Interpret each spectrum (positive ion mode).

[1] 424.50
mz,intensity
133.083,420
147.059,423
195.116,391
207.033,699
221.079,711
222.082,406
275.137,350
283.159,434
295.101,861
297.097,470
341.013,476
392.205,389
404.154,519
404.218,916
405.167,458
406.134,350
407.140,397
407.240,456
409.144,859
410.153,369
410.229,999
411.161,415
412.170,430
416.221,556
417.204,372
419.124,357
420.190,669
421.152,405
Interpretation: Likely siloxane background ion. A better scan would help confirm this. It comes off at 6.7 min.

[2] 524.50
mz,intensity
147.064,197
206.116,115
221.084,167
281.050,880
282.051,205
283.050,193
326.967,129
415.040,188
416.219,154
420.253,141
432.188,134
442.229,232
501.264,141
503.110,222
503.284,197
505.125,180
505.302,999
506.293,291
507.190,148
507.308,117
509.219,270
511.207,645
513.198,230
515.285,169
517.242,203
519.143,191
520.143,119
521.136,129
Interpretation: Likely siloxane background ion. A better scan would help confirm this. It comes off at 6.7 min.

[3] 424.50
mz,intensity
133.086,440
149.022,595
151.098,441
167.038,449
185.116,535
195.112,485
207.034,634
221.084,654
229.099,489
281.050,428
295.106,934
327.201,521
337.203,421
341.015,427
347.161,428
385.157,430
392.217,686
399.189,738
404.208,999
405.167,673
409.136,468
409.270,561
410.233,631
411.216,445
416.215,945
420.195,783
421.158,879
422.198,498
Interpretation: Likely siloxane background ion. A better scan would help confirm this. It comes off at 6.7 min.

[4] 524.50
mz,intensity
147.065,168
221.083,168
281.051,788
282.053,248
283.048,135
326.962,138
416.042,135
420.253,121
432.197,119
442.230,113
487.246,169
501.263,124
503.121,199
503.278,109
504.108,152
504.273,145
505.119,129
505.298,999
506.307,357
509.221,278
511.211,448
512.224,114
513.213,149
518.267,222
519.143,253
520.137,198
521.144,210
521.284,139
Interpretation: Likely siloxane background ion. A better scan would help confirm this. It comes off at 6.7 min.

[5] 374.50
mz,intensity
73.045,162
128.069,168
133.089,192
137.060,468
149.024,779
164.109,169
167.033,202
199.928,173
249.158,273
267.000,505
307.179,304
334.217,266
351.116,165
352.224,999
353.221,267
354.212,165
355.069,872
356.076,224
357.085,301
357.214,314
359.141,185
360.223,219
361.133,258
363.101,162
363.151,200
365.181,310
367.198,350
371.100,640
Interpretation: Likely siloxane background ion. A better scan would help confirm this. It comes off at 6.7 min.

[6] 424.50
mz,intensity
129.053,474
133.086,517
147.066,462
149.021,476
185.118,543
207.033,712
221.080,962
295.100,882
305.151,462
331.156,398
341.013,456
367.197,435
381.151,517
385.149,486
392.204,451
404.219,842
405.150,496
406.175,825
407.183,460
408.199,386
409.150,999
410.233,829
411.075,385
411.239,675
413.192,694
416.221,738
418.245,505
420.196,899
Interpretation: Likely siloxane background ion. A better scan would help confirm this. It comes off at 6.7 min.

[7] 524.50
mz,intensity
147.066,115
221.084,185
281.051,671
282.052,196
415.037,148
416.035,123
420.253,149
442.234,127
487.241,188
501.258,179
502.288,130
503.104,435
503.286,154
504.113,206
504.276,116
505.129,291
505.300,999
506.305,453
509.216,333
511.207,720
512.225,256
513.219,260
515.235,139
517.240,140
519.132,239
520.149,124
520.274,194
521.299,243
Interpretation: Likely siloxane background ion. A better scan would help confirm this. It comes off at 6.7 min.

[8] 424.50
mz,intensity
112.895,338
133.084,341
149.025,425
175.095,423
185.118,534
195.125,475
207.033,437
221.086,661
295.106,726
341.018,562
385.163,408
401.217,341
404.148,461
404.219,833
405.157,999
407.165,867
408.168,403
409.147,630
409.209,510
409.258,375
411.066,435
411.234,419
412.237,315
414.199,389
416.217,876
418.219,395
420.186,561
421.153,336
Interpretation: Likely siloxane background ion. A better scan would help confirm this. It comes off at 6.7 min.

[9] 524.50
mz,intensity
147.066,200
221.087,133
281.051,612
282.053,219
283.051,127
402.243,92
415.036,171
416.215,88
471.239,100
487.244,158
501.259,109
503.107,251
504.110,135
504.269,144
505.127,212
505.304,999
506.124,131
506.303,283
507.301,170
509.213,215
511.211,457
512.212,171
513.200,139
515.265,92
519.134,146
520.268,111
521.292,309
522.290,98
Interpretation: Likely siloxane background ion. A better scan would help confirm this. It comes off at 6.7 min.

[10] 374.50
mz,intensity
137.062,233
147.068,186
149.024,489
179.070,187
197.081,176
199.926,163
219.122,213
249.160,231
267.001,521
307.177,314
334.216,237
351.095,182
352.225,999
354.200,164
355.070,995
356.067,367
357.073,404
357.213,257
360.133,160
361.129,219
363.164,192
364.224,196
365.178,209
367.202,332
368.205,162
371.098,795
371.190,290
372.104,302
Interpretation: Likely siloxane background ion. A better scan would help confirm this. It comes off at 6.7 min.

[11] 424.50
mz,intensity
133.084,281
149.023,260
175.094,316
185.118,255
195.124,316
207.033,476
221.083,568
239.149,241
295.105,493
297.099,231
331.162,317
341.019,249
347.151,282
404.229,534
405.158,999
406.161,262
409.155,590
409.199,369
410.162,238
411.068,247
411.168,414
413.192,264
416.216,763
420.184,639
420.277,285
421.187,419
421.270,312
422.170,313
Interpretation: Likely siloxane background ion. A better scan would help confirm this. It comes off at 6.7 min.

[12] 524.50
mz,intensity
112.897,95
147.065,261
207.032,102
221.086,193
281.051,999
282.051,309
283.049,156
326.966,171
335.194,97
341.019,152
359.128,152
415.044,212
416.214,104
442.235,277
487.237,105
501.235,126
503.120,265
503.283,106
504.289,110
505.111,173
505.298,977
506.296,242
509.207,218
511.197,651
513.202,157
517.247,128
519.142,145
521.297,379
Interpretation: Likely siloxane background ion. A better scan would help confirm this. It comes off at 6.7 min.

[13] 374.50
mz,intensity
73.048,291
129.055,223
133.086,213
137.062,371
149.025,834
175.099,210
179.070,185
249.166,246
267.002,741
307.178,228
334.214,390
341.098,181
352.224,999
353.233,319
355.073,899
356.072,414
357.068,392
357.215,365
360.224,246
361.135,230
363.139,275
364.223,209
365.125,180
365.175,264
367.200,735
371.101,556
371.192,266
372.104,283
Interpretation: Likely siloxane background ion. A better scan would help confirm this. It comes off at 6.7 min.

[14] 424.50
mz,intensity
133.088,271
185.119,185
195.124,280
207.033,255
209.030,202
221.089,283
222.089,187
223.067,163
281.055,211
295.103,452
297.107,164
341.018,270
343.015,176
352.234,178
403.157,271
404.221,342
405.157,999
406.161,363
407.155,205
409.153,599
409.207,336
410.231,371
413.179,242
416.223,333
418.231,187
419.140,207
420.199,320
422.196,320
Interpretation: Likely siloxane background ion. A better scan would help confirm this. It comes off at 6.7 min.

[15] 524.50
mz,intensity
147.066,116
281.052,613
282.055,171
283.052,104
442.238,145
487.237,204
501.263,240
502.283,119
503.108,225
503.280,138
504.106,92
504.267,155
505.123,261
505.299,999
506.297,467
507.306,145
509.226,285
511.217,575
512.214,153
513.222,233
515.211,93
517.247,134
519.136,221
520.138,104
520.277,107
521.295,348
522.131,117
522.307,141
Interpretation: Likely siloxane background ion. A better scan would help confirm this. It comes off at 6.7 min.

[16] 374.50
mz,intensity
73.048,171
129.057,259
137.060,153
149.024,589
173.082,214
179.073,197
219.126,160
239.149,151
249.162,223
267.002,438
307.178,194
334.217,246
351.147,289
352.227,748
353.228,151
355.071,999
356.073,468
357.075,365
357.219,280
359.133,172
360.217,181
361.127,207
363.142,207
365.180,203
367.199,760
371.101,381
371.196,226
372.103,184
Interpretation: Likely siloxane background ion. A better scan would help confirm this. It comes off at 6.7 min.

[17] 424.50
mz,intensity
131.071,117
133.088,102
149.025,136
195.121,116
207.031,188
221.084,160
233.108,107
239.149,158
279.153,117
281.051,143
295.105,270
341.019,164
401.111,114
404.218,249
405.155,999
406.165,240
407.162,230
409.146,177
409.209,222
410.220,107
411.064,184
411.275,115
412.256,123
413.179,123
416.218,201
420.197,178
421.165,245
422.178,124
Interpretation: Likely siloxane background ion. A better scan would help confirm this. It comes off at 6.7 min.

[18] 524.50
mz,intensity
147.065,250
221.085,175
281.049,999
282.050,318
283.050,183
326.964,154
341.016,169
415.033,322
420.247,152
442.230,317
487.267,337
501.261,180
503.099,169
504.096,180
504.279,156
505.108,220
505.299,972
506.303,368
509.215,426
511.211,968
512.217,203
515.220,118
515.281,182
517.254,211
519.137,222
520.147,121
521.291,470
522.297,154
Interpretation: Likely siloxane background ion. A better scan would help confirm this. It comes off at 6.7 min.

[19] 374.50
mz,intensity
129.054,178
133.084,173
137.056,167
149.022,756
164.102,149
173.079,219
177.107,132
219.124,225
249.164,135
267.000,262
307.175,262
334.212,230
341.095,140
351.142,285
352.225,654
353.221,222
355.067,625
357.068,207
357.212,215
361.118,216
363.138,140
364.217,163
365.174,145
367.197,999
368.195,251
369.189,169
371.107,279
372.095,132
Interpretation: Likely siloxane background ion. A better scan would help confirm this. It comes off at 6.7 min.

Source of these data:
Organism or sample type: Homo sapiens
Mass spectrometer: TripleTOF 5600+
Clinical group: NASH with hepatocellular carcinoma
Method: SWATH positive mode
Material: serum
Title: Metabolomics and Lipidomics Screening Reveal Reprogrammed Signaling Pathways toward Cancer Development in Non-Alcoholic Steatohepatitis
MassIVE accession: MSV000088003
